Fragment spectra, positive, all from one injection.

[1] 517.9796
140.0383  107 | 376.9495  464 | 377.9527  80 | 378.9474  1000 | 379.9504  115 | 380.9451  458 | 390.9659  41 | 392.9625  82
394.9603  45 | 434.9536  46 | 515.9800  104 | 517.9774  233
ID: Reads as inorganic or metal-containing ion. (p = 0.80). tR 5.0 min.

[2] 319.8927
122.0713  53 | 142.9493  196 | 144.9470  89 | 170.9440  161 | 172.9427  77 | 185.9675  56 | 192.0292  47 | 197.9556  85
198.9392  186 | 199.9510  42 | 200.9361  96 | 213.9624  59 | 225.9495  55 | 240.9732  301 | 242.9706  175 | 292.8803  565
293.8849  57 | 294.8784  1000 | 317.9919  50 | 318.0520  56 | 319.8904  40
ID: Reads as inorganic or metal-containing ion. (p = 0.80). tR 5.0 min.

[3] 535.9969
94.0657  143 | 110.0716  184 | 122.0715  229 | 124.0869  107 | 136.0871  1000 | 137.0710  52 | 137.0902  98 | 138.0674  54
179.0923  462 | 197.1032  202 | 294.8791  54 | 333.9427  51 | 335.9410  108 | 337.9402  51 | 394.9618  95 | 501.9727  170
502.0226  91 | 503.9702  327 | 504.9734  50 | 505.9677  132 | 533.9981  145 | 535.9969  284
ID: Precursor loses CH4O to 503.9702. Small ions: 137.0710 C7H9N2O+, 136.0871 C7H10N3+, 124.0869 C6H10N3+, 122.0715 C6H8N3+, 110.0716 C5H8N3+. Commonly read as 110.0716 (histidine immonium), though other structures fit. Formula: undetermined. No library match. tR 5.1 min.

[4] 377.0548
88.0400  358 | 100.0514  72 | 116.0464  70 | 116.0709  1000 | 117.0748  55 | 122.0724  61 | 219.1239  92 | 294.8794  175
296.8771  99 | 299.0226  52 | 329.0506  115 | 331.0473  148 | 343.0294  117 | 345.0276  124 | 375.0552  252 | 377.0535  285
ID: Precursor loses CH4O to 345.0276, CH4S to 329.0506. Small ions: 116.0709 C5H10NO2+. Formula: undetermined. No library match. tR 5.2 min.

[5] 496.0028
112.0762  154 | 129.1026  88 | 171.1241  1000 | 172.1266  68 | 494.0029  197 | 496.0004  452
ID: Small ions: 171.1241 C7H15N4O+, 129.1026 C6H13N2O+. Formula: undetermined. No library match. tR 5.2 min.

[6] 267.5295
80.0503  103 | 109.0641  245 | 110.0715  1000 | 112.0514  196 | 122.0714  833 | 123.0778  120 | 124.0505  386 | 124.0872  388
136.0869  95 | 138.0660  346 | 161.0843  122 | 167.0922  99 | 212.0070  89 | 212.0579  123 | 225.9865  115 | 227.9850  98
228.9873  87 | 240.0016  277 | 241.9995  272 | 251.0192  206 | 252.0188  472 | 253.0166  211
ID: Formula: undetermined. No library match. tR 5.2 min.

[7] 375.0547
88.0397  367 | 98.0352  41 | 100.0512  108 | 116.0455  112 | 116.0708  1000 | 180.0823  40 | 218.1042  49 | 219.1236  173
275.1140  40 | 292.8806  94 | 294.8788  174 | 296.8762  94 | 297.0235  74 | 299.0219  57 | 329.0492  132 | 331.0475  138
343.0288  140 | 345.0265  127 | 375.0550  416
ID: Precursor loses CH4O to 343.0288, CH2O2 to 329.0492. Small ions: 116.0708 C5H10NO2+, 88.0397 C3H6NO2+. Formula: undetermined. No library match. tR 5.2 min.

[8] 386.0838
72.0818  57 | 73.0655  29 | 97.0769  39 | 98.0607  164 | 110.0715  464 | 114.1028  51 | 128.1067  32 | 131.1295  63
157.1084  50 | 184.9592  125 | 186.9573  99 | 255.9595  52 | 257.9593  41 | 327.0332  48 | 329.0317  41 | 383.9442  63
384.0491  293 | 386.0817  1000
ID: Best ion formula, uncertain: C14H21BrN5O3+. (p = 0.62). tR 5.2 min.
Possible structures for C14H20BrN5O3 [M+H]+ (probability): N=C(N)NCCCCNC(=O)C(Cc1ccc(O)c(Br)c1)=NO 14%; something else 86%
Peak formulas, by exact mass: 386.0817 = C14H21BrN5O3+ precursor; 327.0332 = C13H16BrN2O3+ (CH5N3 lost); 255.9595 = C9H7BrNO3+; 184.9592 = C7H6BrO+; 157.1084 = C6H13N4O+; 131.1295 = C5H15N4+; 128.1067 = C7H14NO+; 114.1028 = C5H12N3+; 110.0715 = C5H8N3+; 98.0607 = C5H8NO+; 97.0769 = C5H9N2+; 73.0655 = C4H9O+

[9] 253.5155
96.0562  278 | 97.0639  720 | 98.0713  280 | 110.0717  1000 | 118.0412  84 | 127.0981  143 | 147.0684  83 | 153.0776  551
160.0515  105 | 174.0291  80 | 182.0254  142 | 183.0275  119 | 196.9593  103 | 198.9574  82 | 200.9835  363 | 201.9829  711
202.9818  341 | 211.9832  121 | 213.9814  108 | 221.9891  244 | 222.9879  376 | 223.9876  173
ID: Formula: undetermined. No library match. tR 5.2 min.

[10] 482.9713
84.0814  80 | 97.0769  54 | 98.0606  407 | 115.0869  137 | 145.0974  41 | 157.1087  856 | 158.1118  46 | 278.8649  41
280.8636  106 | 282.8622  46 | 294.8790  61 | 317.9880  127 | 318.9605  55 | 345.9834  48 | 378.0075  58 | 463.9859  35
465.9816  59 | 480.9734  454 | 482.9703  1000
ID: Small ions: 157.1087 C6H13N4O+, 115.0869 C5H11N2O+. Formula: undetermined. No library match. tR 5.3 min.

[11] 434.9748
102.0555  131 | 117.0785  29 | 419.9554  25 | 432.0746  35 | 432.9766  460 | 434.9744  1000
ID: Reads as inorganic or metal-containing ion. This scan alone may not settle the call. (p = 0.64). tR 5.3 min.

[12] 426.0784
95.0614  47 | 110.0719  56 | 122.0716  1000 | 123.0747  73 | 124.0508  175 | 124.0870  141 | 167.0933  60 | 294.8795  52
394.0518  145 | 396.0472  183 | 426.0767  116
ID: Precursor loses CH4O to 394.0518. Small ions: 124.0870 C6H10N3+, 124.0508 C5H6N3O+, 122.0716 C6H8N3+. Formula: undetermined. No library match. tR 5.3 min.

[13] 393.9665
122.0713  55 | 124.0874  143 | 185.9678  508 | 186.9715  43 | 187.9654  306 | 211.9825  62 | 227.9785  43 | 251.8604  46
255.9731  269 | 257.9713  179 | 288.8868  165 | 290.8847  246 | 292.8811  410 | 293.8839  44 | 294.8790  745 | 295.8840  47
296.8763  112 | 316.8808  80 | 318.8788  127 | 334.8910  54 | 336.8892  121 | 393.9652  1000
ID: Reads as inorganic or metal-containing ion. (p = 0.80). tR 5.3 min.

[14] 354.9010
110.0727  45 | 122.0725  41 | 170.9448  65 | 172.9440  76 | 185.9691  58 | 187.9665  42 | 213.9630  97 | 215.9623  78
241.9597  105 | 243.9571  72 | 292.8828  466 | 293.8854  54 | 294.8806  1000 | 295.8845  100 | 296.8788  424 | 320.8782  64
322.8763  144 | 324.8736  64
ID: Reads as inorganic or metal-containing ion. (p = 0.80). tR 5.5 min.

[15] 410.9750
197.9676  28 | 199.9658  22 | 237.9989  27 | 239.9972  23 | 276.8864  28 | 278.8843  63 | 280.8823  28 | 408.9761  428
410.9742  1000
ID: Reads as inorganic or metal-containing ion. (p = 0.80). tR 5.6 min.

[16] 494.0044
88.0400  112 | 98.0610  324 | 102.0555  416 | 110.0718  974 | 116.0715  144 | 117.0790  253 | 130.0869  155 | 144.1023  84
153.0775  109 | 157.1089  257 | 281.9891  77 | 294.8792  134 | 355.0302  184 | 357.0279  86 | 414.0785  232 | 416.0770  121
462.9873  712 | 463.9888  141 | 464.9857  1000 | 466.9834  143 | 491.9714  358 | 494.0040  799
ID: Small ions: 153.0775 C6H9N4O+, 144.1023 C7H14NO2+. Formula: undetermined. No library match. tR 5.7 min.

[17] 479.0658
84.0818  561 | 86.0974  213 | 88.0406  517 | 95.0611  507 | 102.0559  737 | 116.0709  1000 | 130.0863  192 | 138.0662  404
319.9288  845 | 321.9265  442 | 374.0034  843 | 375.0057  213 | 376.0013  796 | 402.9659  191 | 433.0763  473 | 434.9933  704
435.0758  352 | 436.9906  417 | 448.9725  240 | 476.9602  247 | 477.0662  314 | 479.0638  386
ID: Precursor loses CO2 to 435.0758. Small ions: 138.0662 C6H8N3O+, 130.0863 C6H12NO2+, 116.0709 C5H10NO2+. Formula: undetermined. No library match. tR 5.7 min.

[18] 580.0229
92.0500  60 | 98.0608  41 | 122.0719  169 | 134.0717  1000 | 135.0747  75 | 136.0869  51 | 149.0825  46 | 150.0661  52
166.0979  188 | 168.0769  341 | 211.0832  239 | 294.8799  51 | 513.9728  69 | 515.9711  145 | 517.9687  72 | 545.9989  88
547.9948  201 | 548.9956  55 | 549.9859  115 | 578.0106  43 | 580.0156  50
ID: Precursor loses CH4O to 547.9948. Small ions: 168.0769 C7H10N3O2+, 166.0979 C8H12N3O+, 136.0869 C7H10N3+. Formula: undetermined. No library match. tR 6.1 min.

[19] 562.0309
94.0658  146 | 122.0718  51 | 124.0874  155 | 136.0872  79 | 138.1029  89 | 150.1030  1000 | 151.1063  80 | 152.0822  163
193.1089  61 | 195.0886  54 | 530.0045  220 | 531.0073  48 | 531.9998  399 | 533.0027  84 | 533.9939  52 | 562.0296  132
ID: Precursor loses CH4O to 530.0045. Small ions: 152.0822 C7H10N3O+, 138.1029 C7H12N3+, 136.0872 C7H10N3+. Formula: undetermined. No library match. tR 6.1 min.

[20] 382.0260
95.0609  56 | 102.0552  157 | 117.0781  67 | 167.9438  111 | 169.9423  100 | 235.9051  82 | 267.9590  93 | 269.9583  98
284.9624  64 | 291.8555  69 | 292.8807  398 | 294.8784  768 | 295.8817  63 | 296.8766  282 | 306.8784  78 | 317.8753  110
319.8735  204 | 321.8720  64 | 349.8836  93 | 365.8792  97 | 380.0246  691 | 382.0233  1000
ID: Reads as inorganic or metal-containing ion. (p = 0.80). tR 6.1 min.

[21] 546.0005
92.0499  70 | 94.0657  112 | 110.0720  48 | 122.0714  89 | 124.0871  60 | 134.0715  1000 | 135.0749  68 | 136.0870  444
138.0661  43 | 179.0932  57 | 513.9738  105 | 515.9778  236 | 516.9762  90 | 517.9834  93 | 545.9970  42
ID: Precursor loses CH4O to 513.9738. Small ions: 136.0870 C7H10N3+, 134.0715 C7H8N3+, 124.0871 C6H10N3+, 122.0714 C6H8N3+, 92.0499 C6H6N+. Formula: undetermined. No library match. tR 6.1 min.

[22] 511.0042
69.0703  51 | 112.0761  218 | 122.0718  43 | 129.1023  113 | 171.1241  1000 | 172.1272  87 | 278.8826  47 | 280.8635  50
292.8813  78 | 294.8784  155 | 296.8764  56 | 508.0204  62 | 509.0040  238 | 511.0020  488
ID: Small ions: 171.1241 C7H15N4O+, 129.1023 C6H13N2O+, 112.0761 C6H10NO+, 69.0703 C5H9+. Formula: undetermined. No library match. tR 6.1 min.

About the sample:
Organism: Aplysina (sponge)
Preparation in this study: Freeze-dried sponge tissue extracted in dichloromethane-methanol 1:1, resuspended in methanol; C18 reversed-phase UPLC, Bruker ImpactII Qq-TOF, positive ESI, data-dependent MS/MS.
This injection: method: C18 reversed phase, positive ESI, Bruker ImpactII Qq-TOF; material: frozen sponge tissue; extract: dichloromethane-methanol (1:1)
Study: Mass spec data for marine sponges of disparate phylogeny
